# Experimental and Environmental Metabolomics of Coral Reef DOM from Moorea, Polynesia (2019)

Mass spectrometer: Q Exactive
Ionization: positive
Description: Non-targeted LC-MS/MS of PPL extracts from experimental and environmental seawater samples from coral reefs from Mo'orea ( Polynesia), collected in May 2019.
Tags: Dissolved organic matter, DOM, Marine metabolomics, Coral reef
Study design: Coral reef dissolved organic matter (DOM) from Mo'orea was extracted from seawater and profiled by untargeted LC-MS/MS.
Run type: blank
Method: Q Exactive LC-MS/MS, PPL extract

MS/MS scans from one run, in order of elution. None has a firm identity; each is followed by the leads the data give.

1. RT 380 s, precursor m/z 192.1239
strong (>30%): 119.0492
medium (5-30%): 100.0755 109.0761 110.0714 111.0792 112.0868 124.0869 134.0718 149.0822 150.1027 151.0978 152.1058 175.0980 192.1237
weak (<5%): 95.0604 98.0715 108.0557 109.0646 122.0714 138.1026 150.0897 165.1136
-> Tentative composition C9H14N5+.

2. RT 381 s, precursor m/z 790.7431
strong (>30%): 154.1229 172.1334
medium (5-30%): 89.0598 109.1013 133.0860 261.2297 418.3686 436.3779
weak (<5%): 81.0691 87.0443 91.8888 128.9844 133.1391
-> By mass alone: 109.1013 C8H13+, 89.0598 C4H9O2+.

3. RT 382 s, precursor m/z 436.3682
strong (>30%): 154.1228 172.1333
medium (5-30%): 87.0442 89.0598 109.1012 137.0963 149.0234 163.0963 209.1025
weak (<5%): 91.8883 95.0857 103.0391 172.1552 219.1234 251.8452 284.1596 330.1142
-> By mass alone: 109.1012 C8H13+, 89.0598 C4H9O2+, 87.0442 C4H7O2+.

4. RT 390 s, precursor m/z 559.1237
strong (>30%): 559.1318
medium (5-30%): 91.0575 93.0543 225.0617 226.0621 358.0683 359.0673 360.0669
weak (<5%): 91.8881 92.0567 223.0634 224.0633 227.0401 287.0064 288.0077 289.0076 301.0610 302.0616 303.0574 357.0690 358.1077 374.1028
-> By mass alone: 93.0543 C3H9O3+.

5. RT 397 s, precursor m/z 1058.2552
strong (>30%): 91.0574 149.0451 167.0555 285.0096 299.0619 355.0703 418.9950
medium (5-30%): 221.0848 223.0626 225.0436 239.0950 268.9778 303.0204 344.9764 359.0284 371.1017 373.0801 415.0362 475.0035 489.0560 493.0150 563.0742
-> Reads as siloxane background ion.

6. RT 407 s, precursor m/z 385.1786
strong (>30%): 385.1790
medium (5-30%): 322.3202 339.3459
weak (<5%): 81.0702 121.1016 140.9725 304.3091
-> By mass alone: 121.1016 C9H13+, 81.0702 C6H9+.

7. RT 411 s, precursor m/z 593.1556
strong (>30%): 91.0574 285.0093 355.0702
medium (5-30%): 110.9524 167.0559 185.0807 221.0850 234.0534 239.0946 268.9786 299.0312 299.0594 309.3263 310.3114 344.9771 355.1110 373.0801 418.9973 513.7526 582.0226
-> Reads as siloxane background ion.

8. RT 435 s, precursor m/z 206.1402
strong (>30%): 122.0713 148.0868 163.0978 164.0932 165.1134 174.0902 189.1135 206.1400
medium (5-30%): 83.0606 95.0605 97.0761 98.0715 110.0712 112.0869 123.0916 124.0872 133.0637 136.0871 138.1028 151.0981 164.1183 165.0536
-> Tentative composition C10H16N5+. A better scan would help confirm this.
Assigned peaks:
- 206.1400 = C10H16N5+ (precursor)
- 189.1135 = C10H13N4+ loss of NH3
- 174.0902 = C9H10N4+•
- 165.1134 = C8H13N4+ loss of C2H3N
- 164.1183 = C9H14N3+ loss of CH2N2
- 164.0932 = C7H10N5+ loss of C3H6
- 163.0978 = C8H11N4+ loss of C2H5N
- 151.0981 = C7H11N4+ loss of C3H5N
- 148.0868 = C8H10N3+ loss of C2H6N2
- 138.1028 = C7H12N3+ loss of C3H4N2
- 136.0871 = C7H10N3+ loss of C3H6N2
- 133.0637 = C7H7N3+•
- 124.0872 = C6H10N3+ loss of C4H6N2
- 123.0916 = C7H11N2+ loss of C3H5N3
- 122.0713 = C6H8N3+ loss of C4H8N2
- 112.0869 = C5H10N3+ loss of C5H6N2
- 110.0712 = C5H8N3+ loss of C5H8N2
- 98.0715 = C4H8N3+
- 97.0761 = C5H9N2+
- 95.0605 = C5H7N2+
- 83.0606 = C4H7N2+

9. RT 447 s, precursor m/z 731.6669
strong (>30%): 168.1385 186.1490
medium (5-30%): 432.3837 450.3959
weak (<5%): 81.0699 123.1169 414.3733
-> Formula candidates: C46H87N2O4+ 0.32.

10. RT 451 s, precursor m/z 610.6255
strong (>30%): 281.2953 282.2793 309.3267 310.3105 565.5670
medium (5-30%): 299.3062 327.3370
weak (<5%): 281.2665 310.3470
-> Neutral losses: C2H7N to 565.5670. Formula candidates: C38H80N3O2+ 0.62. Top candidate: [M+H]+ of C38H79N3O2. Assuming C38H80N3O2+: fragment formulas: 565.5670 C36H73N2O2+, 327.3370 C20H43N2O+, 310.3105 C20H40NO+, 309.3267 C20H41N2+, 299.3062 C18H39N2O+, 282.2793 C18H36NO+, 281.2953 C18H37N2+.

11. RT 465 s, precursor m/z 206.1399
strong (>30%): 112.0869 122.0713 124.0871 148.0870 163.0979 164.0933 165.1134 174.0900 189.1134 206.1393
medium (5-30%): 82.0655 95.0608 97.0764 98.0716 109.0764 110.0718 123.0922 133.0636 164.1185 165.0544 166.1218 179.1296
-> Ion formula C10H16N5+; adduct and structure open. A better scan would help confirm this.
Assigned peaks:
- 206.1393 = C10H16N5+ (precursor)
- 189.1134 = C10H13N4+ loss of NH3
- 179.1296 = C9H15N4+ loss of HCN
- 174.0900 = C9H10N4+•
- 166.1218 = C8H14N4+•
- 165.1134 = C8H13N4+ loss of C2H3N
- 164.1185 = C9H14N3+ loss of CH2N2
- 164.0933 = C7H10N5+ loss of C3H6
- 163.0979 = C8H11N4+ loss of C2H5N
- 148.0870 = C8H10N3+ loss of C2H6N2
- 133.0636 = C7H7N3+•
- 124.0871 = C6H10N3+ loss of C4H6N2
- 123.0922 = C7H11N2+ loss of C3H5N3
- 122.0713 = C6H8N3+ loss of C4H8N2
- 112.0869 = C5H10N3+ loss of C5H6N2
- 110.0718 = C5H8N3+ loss of C5H8N2
- 109.0764 = C6H9N2+ loss of C4H7N3
- 98.0716 = C4H8N3+
- 97.0764 = C5H9N2+
- 95.0608 = C5H7N2+
- 82.0655 = C5H8N+

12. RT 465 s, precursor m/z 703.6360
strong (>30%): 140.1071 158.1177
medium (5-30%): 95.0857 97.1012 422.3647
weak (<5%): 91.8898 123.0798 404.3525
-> Tentative composition C42H84N2NaO4+. This ion alone may not settle the call.
Assigned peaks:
- 422.3647 = C26H48NO3+
- 404.3525 = C24H47NNaO2+
- 158.1177 = C8H16NO2+
- 140.1071 = C8H14NO+
- 97.1012 = C7H13+
- 95.0857 = C7H11+

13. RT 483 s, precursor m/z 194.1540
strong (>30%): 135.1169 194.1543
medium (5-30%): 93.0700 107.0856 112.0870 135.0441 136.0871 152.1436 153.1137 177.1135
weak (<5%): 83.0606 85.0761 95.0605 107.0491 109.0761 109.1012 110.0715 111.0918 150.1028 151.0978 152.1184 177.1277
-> Likely formula C12H19NO ([M+H]+, ion C12H20NO+).
Assigned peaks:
- 194.1543 = C12H20NO+ (precursor)
- 177.1277 = C12H17O+ loss of NH3
- 152.1436 = C10H18N+ loss of C2H2O
- 135.1169 = C10H15+ loss of C2H5NO
- 109.1012 = C8H13+ loss of C4H7NO
- 107.0856 = C8H11+ loss of C4H9NO
- 107.0491 = C7H7O+ loss of C5H13N
- 93.0700 = C7H9+
